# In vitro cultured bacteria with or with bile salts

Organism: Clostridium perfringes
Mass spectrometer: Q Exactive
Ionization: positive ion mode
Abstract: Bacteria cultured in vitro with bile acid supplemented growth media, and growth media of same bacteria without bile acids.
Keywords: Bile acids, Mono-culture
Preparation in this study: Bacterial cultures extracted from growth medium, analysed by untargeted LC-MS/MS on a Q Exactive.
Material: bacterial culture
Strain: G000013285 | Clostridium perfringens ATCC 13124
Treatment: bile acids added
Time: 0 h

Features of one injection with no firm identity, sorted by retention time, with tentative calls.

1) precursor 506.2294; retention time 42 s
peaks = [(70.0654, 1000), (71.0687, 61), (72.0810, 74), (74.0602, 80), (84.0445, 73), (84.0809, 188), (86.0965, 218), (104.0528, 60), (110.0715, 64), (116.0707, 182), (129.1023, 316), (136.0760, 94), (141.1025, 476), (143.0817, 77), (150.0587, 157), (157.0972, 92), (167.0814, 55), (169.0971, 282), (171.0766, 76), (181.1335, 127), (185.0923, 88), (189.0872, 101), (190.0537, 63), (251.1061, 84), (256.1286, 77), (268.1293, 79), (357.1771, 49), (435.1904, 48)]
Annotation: Ion formula probably C20H36N5O8S+.
Ranked candidates for C20H35N5O8S [M+H]+: CSCCC(NC(=O)C(NC(=O)C(CO)NC(=O)C1CCCN1C(=O)C(C)N)C(C)O)C(=O)O (in silico): 0.10; none of these: 0.90
Peaks: 70.0654 C4H8N+; 72.0810 C4H10N+; 74.0602 C3H8NO+; 84.0445 C4H6NO+; 84.0809 C5H10N+; 86.0965 C5H12N+; 104.0528 C4H10NS+; 110.0715 C5H8N3+; 116.0707 C5H10NO2+; 129.1023 C6H13N2O+; 136.0760 C8H10NO+; 141.1025 C7H13N2O+; 143.0817 C6H11N2O2+; 150.0587 C5H12NO2S+; 157.0972 C7H13N2O2+; 167.0814 C8H11N2O2+; 169.0971 C8H13N2O2+; 171.0766 C7H11N2O3+; 181.1335 C10H17N2O+; 185.0923 C8H13N2O3+; 189.0872 C7H13N2O4+; 190.0537 C7H12NO3S+; 268.1293 C12H18N3O4+; 357.1771 C15H25N4O6+; 435.1904 C17H31N4O7S+ (C3H5NO lost)

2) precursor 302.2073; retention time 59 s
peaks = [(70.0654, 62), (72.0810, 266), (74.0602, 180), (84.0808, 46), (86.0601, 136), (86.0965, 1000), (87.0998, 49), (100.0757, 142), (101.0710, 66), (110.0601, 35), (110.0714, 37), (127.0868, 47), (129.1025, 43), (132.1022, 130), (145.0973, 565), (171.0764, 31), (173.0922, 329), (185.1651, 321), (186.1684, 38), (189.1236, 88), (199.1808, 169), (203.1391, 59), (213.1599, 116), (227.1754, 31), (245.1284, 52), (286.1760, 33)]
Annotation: Tentatively Val-Ala-Ile, CCC(C)C(NC(=O)C(C)NC(=O)C(N)C(C)C)C(=O)O or a related isomer (C14H27N3O4, [M+H]+). Likely class: Polypeptides.
Peaks: 70.0654 C4H8N+; 72.0810 C4H10N+; 74.0602 C3H8NO+; 84.0808 C5H10N+; 86.0601 C4H8NO+; 86.0965 C5H12N+; 100.0757 C5H10NO+; 101.0710 C4H9N2O+; 127.0868 C6H11N2O+; 129.1025 C6H13N2O+; 132.1022 C6H14NO2+; 145.0973 C6H13N2O2+; 173.0922 C7H13N2O3+; 185.1651 C10H21N2O+; 189.1236 C8H17N2O3+; 199.1808 C11H23N2O+; 203.1391 C9H19N2O3+ (C5H9NO lost); 213.1599 C11H21N2O2+ (C3H7NO2 lost)

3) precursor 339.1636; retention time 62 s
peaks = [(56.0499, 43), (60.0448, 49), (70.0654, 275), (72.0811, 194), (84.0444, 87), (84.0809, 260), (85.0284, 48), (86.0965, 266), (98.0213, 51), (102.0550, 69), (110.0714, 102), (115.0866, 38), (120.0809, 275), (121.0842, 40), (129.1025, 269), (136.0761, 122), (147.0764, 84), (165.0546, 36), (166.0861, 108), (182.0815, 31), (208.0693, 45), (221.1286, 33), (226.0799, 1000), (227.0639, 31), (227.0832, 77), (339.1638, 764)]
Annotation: Ion formula probably C13H24N4NaO5+.
Peaks: 56.0499 C3H6N+; 60.0448 C2H6NO+; 70.0654 C4H8N+; 72.0811 C4H10N+; 84.0444 C4H6NO+; 84.0809 C5H10N+; 85.0284 C4H5O2+; 86.0965 C5H12N+; 98.0213 C2H5NNaO2+; 102.0550 C4H8NO2+; 110.0714 C5H8N3+; 120.0809 C8H10N+; 129.1025 C6H13N2O+; 136.0761 C8H10NO+; 147.0764 C5H11N2O3+; 166.0861 C9H12NO2+; 208.0693 C7H11N3NaO3+; 226.0799 C7H13N3NaO4+; 339.1638 C13H24N4NaO5+ precursor

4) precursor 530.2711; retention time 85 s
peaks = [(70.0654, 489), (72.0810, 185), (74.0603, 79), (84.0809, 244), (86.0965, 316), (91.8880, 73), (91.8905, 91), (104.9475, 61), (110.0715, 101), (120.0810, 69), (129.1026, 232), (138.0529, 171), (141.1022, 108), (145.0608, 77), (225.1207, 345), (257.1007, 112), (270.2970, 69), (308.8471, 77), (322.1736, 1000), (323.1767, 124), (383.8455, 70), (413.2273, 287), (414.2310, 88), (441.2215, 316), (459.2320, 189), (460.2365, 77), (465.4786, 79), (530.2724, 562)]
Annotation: Likely formula C23H37N7O6 ([M+Na]+, ion C23H37N7NaO6+). Likely class: Polypeptides. This ion alone may not settle the call.
Peaks: 70.0654 C4H8N+; 72.0810 C4H10N+; 74.0603 C3H8NO+; 84.0809 C5H10N+; 86.0965 C5H12N+; 110.0715 C5H8N3+; 120.0810 C8H10N+; 129.1026 C6H13N2O+; 141.1022 C7H13N2O+; 145.0608 C5H9N2O3+; 225.1207 C9H18N2NaO3+; 413.2273 C19H30N6NaO3+; 441.2215 C20H30N6NaO4+ (C3H7NO2 lost); 459.2320 C20H32N6NaO5+ (C3H5NO lost); 530.2724 C23H37N7NaO6+ precursor

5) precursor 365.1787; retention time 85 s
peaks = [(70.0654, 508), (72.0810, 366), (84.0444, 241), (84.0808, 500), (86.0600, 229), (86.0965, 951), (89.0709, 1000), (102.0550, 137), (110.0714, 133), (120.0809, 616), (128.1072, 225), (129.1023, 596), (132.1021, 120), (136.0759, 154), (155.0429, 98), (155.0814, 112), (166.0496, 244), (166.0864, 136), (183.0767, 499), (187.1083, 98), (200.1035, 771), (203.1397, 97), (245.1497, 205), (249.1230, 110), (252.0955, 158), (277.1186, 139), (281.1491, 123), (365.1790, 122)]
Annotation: Ion formula probably C15H26N4NaO5+. This ion alone may not settle the call.
Peaks: 70.0654 C4H8N+; 72.0810 C4H10N+; 84.0444 C4H6NO+; 84.0808 C5H10N+; 86.0600 C4H8NO+; 86.0965 C5H12N+; 89.0709 C3H9N2O+; 102.0550 C4H8NO2+; 110.0714 C5H8N3+; 120.0809 C8H10N+; 128.1072 C7H14NO+; 129.1023 C6H13N2O+; 132.1021 C6H14NO2+; 136.0759 C8H10NO+; 155.0429 C4H8N2NaO3+; 155.0814 C7H11N2O2+; 166.0496 C8H8NO3+; 166.0864 C9H12NO2+; 183.0767 C8H11N2O3+; 187.1083 C8H15N2O3+; 200.1035 C8H14N3O3+; 203.1397 C9H19N2O3+; 245.1497 C11H21N2O4+; 249.1230 C13H17N2O3+; 252.0955 C9H15N3NaO4+; 277.1186 C14H17N2O4+ (CH9N2NaO lost); 281.1491 C14H21N2O4+ (CH5N2NaO lost); 365.1790 C15H26N4NaO5+ precursor

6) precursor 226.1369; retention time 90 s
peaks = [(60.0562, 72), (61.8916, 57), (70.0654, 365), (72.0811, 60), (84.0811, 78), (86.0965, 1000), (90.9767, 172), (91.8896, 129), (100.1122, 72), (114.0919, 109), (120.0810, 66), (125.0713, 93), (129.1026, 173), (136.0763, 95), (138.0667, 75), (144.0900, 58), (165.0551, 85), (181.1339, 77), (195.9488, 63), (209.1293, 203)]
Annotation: By mass alone: 120.0810 C8H10N+, 100.1122 C6H14N+, 86.0965 C5H12N+, 84.0811 C5H10N+, 72.0811 C4H10N+, 70.0654 C4H8N+.

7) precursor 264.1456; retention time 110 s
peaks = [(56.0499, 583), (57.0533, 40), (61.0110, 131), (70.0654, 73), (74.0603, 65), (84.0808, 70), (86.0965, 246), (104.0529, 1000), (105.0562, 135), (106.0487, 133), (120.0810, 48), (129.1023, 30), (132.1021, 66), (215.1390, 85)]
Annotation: [M+H]+ of C11H22N2O3S; probably Leu-met, CSCCC(NC(=O)C(N)CC(C)C)C(=O)O or a near isomer. The selected precursor is its M+1 isotope peak.

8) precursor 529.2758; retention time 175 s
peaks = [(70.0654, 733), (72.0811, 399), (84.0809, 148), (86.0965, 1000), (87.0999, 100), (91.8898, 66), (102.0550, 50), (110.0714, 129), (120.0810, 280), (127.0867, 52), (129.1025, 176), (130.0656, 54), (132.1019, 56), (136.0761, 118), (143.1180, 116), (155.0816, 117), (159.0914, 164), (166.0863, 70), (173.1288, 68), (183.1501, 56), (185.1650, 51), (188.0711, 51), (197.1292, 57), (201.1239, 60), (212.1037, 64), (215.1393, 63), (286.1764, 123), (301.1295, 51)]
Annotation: By mass alone: 173.1288 C8H17N2O2+, 159.0914 C10H11N2+, 155.0816 C7H11N2O2+, 143.1180 C7H15N2O+, 136.0761 C8H10NO+, 132.1019 C6H14NO2+, 130.0656 C9H8N+, 129.1025 C6H13N2O+, 127.0867 C6H11N2O+, 120.0810 C8H10N+, 110.0714 C5H8N3+, 86.0965 C5H12N+, 84.0809 C5H10N+, 72.0811 C4H10N+, 70.0654 C4H8N+. Formula candidates: C25H41N2O10+ (score 0.46, explains 84%).

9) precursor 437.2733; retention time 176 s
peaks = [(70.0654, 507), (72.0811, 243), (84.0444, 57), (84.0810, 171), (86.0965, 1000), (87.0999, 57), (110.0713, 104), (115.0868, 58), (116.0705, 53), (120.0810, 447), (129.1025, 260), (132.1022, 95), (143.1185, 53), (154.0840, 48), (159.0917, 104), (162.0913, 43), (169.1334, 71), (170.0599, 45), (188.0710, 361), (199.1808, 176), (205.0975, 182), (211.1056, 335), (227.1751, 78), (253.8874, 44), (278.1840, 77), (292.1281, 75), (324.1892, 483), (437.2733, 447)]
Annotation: Likely formula C20H38N4O5 ([M+Na]+, ion C20H38N4NaO5+). This ion alone may not settle the call.
Peaks: 70.0654 C4H8N+; 72.0811 C4H10N+; 84.0444 C4H6NO+; 84.0810 C5H10N+; 86.0965 C5H12N+; 110.0713 C5H8N3+; 115.0868 C5H11N2O+; 116.0705 C5H10NO2+; 120.0810 C8H10N+; 129.1025 C6H13N2O+; 132.1022 C6H14NO2+; 143.1185 C7H15N2O+; 154.0840 C6H13NNaO2+; 159.0917 C10H11N2+; 162.0913 C10H12NO+; 169.1334 C9H17N2O+; 170.0599 C11H8NO+; 188.0710 C11H10NO2+; 199.1808 C11H23N2O+; 205.0975 C11H13N2O2+; 211.1056 C8H16N2NaO3+; 227.1751 C12H23N2O2+; 278.1840 C13H25N3NaO2+; 324.1892 C14H27N3NaO4+; 437.2733 C20H38N4NaO5+ precursor

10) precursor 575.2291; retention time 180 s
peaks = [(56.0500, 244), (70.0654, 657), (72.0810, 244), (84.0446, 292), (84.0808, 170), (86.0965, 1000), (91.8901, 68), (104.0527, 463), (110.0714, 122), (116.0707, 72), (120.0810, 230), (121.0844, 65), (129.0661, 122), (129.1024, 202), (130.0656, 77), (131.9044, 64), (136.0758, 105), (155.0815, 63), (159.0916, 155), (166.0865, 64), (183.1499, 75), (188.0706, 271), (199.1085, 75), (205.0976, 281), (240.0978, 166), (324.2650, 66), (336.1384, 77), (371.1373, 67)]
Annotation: By mass alone: 159.0916 C10H11N2+, 155.0815 C7H11N2O2+, 136.0758 C8H10NO+, 130.0656 C9H8N+, 129.1024 C6H13N2O+, 129.0661 C5H9N2O2+, 120.0810 C8H10N+, 116.0707 C5H10NO2+, 110.0714 C5H8N3+, 86.0965 C5H12N+, 84.0808 C5H10N+, 84.0446 C4H6NO+, 72.0810 C4H10N+, 70.0654 C4H8N+, 56.0500 C3H6N+.

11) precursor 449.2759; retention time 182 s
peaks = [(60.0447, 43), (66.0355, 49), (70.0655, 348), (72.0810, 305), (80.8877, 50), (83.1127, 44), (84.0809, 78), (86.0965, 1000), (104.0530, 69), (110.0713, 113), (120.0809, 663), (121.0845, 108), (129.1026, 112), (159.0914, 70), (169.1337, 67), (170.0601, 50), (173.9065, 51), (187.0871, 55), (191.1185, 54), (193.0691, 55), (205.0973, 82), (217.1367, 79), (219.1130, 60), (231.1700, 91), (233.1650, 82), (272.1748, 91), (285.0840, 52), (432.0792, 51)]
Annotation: Likely formula C23H36N4O5 ([M+H]+, ion C23H37N4O5+).
Peaks: 60.0447 C2H6NO+; 70.0655 C4H8N+; 72.0810 C4H10N+; 84.0809 C5H10N+; 86.0965 C5H12N+; 110.0713 C5H8N3+; 120.0809 C8H10N+; 129.1026 C6H13N2O+; 159.0914 C10H11N2+; 169.1337 C9H17N2O+; 170.0601 C11H8NO+; 187.0871 C11H11N2O+; 191.1185 C11H15N2O+; 205.0973 C11H13N2O2+; 219.1130 C12H15N2O2+; 231.1700 C11H23N2O3+; 233.1650 C14H21N2O+

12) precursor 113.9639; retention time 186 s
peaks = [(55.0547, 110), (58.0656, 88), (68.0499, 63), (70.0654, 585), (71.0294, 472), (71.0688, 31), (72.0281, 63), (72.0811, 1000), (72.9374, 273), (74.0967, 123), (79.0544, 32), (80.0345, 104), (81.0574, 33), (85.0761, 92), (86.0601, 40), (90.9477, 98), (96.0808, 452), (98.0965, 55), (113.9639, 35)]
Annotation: Unassigned.

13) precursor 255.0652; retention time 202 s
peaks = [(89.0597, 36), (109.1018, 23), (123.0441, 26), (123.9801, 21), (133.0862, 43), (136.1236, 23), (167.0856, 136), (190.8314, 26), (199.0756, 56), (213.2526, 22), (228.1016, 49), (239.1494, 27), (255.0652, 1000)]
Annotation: The ion is C15H11O4+.

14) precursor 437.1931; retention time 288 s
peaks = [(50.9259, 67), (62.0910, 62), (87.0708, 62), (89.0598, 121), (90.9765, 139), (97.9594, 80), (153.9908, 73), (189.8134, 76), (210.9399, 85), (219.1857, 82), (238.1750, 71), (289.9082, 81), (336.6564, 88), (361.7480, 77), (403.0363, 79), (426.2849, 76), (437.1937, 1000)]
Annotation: Ion formula probably C24H30NaO6+. This scan alone may not settle the call.

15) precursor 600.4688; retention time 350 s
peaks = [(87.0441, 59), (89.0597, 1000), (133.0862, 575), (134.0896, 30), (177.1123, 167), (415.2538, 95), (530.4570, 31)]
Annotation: [M+NH4]+ of C30H62O10; probably Polidocanol, CCCCCCCCCCCCOCCOCCOCCOCCOCCOCCOCCOCCOCCO or a near isomer.
Ranked candidates for C30H62O10 [M+NH4]+: Polidocanol, CCCCCCCCCCCCOCCOCCOCCOCCOCCOCCOCCOCCOCCO: 0.84; none of these: 0.16
Peaks: 87.0441 C4H7O2+; 89.0597 C4H9O2+; 133.0862 C6H13O3+; 177.1123 C8H17O4+; 415.2538 C18H39O10+

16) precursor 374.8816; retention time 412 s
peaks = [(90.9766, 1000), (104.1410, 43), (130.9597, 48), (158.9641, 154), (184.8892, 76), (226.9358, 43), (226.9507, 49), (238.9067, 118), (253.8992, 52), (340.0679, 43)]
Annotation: Reads as inorganic or metal-containing ion.

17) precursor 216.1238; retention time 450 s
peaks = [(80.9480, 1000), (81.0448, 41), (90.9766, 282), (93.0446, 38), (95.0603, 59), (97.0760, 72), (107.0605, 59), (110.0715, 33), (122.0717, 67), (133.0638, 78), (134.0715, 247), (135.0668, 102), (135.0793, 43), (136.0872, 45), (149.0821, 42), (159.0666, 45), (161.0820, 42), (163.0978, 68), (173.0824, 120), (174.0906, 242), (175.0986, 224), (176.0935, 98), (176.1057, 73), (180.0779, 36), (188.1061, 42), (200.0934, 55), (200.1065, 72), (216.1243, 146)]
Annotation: Ion formula probably C11H14N5+. The call may need more than this one scan. Much of the strong signal is not assigned to this ion.

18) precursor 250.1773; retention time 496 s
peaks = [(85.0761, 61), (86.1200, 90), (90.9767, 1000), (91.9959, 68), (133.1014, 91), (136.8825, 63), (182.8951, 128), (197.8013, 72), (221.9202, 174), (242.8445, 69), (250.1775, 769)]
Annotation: By mass alone: 85.0761 C4H9N2+.
